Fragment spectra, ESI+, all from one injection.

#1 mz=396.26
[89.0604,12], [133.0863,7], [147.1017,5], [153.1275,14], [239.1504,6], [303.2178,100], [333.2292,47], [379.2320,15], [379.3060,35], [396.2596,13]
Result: Fragments with one fitting formula: 89.0604 C4H9O2+. It comes off at 3.4 min.

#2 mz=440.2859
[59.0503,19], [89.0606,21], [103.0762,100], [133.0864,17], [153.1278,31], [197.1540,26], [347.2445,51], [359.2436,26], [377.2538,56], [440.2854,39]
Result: Fragments with one fitting formula: 103.0762 C5H11O2+, 89.0606 C4H9O2+. Often a marker: 89.0606 (polyethylene glycol unit); isomers are possible. It comes off at 3.6 min.

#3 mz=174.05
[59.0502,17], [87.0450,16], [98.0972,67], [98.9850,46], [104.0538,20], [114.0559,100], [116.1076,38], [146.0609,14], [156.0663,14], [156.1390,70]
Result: Unknown. It comes off at 3.7 min.

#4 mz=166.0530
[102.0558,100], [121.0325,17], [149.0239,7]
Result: Fragments with one fitting formula: 102.0558 C4H8NO2+. It comes off at 3.8 min.

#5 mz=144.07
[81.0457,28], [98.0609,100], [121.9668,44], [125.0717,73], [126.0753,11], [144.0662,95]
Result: Unassigned. It comes off at 3.9 min.

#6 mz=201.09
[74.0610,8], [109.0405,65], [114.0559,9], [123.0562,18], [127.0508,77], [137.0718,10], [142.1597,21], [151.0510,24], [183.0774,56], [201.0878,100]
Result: Fragments with one fitting formula: 137.0718 C7H9N2O+, 123.0562 C6H7N2O+. It comes off at 3.9 min.

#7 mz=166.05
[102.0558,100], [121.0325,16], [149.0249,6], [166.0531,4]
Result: Fragments with one fitting formula: 102.0558 C4H8NO2+. It comes off at 4.0 min.

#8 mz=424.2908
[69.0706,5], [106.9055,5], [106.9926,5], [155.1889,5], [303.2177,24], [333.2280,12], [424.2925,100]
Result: Fragments with one fitting formula: 69.0706 C5H9+. It comes off at 4.0 min.

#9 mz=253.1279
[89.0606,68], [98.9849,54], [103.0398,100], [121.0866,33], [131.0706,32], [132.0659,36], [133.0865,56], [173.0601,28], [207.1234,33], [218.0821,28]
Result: Fragments with one fitting formula: 133.0865 C6H13O3+, 132.0659 C5H10NO3+, 121.0866 C5H13O3+, 103.0398 C4H7O3+, 89.0606 C4H9O2+. Often a marker: 133.0865 (polyethylene glycol unit), 89.0606 (polyethylene glycol unit); isomers are possible. It comes off at 4.3 min.

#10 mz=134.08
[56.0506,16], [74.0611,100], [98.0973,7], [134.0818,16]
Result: No annotation. It comes off at 4.6 min.

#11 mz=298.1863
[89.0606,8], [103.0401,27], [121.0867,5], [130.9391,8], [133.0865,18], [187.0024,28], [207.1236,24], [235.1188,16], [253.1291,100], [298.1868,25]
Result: Fragments with one fitting formula: 133.0865 C6H13O3+, 121.0867 C5H13O3+, 89.0606 C4H9O2+. Often a marker: 133.0865 (polyethylene glycol unit); isomers are possible. It comes off at 4.7 min.

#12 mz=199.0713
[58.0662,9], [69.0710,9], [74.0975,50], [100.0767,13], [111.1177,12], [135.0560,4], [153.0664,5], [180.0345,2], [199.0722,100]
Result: Fragments with one fitting formula: 100.0767 C5H10NO+, 74.0975 C4H12N+, 69.0710 C5H9+, 58.0662 C3H8N+. It comes off at 4.7 min.

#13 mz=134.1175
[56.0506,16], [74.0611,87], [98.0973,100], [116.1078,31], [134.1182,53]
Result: Fragments with one fitting formula: 116.1078 C6H14NO+, 74.0611 C3H8NO+. It comes off at 4.7 min.

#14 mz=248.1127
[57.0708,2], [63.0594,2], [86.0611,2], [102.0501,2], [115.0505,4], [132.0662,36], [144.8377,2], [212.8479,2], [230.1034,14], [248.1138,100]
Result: Fragments with one fitting formula: 132.0662 C5H10NO3+, 115.0505 C4H7N2O2+, 86.0611 C4H8NO+, 57.0708 C4H9+. It comes off at 5.0 min.

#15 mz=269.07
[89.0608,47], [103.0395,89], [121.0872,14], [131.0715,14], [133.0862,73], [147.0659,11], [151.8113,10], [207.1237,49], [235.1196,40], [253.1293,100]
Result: Fragments with one fitting formula: 131.0715 C6H11O3+, 121.0872 C5H13O3+, 103.0395 C4H7O3+, 89.0608 C4H9O2+. Often a marker: 89.0608 (polyethylene glycol unit); isomers are possible. It comes off at 5.1 min.

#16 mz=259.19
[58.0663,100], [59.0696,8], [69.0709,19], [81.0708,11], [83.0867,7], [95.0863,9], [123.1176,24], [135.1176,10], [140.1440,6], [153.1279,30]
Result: Fragments with one fitting formula: 140.1440 C9H18N+, 123.1176 C9H15+, 95.0863 C7H11+, 83.0867 C6H11+, 81.0708 C6H9+, 69.0709 C5H9+. It comes off at 5.1 min.

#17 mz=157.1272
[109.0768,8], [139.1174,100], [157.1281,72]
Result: No annotation. It comes off at 5.1 min.

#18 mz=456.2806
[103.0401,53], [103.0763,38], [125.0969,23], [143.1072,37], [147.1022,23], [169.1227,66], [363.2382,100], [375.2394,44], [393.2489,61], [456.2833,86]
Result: Fragments with one fitting formula: 125.0969 C8H13O+, 103.0763 C5H11O2+, 103.0401 C4H7O3+. It comes off at 5.2 min.

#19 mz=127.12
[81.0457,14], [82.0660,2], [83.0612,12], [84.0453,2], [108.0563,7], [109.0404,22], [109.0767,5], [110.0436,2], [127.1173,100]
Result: Unassigned. It comes off at 5.2 min.

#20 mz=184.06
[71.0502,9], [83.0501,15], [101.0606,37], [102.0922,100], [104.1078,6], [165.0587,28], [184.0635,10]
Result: Fragments with one fitting formula: 101.0606 C5H9O2+, 83.0501 C5H7O+, 71.0502 C4H7O+. It comes off at 5.2 min.

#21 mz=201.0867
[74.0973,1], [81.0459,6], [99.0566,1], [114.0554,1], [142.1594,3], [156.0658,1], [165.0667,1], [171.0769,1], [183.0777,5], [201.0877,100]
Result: Fragments with one fitting formula: 171.0769 C7H11N2O3+, 114.0554 C5H8NO2+, 99.0566 C4H7N2O+, 81.0459 C4H5N2+, 74.0973 C4H12N+. It comes off at 5.3 min.

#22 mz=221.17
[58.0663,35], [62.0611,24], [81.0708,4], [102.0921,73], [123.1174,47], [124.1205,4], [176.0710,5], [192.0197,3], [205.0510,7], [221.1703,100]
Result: Fragments with one fitting formula: 102.0921 C5H12NO+, 62.0611 C2H8NO+. It comes off at 5.3 min.

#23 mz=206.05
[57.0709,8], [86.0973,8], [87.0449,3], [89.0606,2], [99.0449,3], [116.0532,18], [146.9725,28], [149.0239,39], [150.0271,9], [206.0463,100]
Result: Fragments with one fitting formula: 99.0449 C5H7O2+, 87.0449 C4H7O2+, 86.0973 C5H12N+, 57.0709 C4H9+. Often a marker: 86.0973 (leucine or isoleucine immonium); isomers are possible. It comes off at 5.4 min.

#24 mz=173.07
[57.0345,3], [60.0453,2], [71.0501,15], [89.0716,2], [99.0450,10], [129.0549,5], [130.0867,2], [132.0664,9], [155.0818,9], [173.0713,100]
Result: Fragments with one fitting formula: 132.0664 C5H10NO3+, 99.0450 C5H7O2+, 71.0501 C4H7O+, 57.0345 C3H5O+. It comes off at 5.4 min.

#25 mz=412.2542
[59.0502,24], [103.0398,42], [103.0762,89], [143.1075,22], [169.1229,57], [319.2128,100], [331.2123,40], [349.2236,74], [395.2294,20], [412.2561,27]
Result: Fragments with one fitting formula: 143.1075 C8H15O2+, 103.0762 C5H11O2+, 103.0398 C4H7O3+, 59.0502 C3H7O+. It comes off at 5.9 min.

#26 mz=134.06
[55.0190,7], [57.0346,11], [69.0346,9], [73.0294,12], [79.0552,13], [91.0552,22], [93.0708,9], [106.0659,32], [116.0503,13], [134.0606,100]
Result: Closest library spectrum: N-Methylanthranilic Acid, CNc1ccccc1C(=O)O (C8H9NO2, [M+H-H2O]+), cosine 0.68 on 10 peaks; too weak to name it. Fragments with one fitting formula: 116.0503 C8H6N+, 106.0659 C7H8N+, 91.0552 C7H7+, 79.0552 C6H7+, 73.0294 C3H5O2+, 69.0346 C4H5O+, 55.0190 C3H3O+. Often a marker: 91.0552 (benzyl or tropylium); isomers are possible. It comes off at 6.0 min.

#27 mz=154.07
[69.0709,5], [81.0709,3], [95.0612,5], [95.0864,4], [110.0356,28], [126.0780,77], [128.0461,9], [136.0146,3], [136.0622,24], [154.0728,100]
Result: Fragments with one fitting formula: 69.0709 C5H9+. It comes off at 6.2 min.

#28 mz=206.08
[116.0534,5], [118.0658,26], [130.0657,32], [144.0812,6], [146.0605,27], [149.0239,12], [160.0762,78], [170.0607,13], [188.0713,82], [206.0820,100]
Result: Fragments with one fitting formula: 144.0812 C10H10N+, 130.0657 C9H8N+, 118.0658 C8H8N+. Often a marker: 130.0657 (indole methylene); isomers are possible. It comes off at 6.2 min.

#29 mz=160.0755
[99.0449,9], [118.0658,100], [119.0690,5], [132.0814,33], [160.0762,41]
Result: Fragments with one fitting formula: 132.0814 C9H10N+, 118.0658 C8H8N+, 99.0449 C5H7O2+. It comes off at 6.3 min.

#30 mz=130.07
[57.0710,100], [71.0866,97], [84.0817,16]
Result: Fragments with one fitting formula: 84.0817 C5H10N+, 71.0866 C5H11+. Often a marker: 84.0817 (lysine or pipecolate immonium); isomers are possible. It comes off at 6.3 min.

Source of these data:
Sample origin: Caulobacter_sp
Instrument: Q Exactive
Preparation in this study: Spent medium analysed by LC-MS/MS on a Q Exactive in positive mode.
Strain: URHA0033
Material: spent medium
Treatment: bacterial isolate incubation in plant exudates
Method: Q Exactive, positive mode, LC-MS/MS
Project: Avena isolates exudates uptake
Keywords: Avena, isolates, exudates, uptake
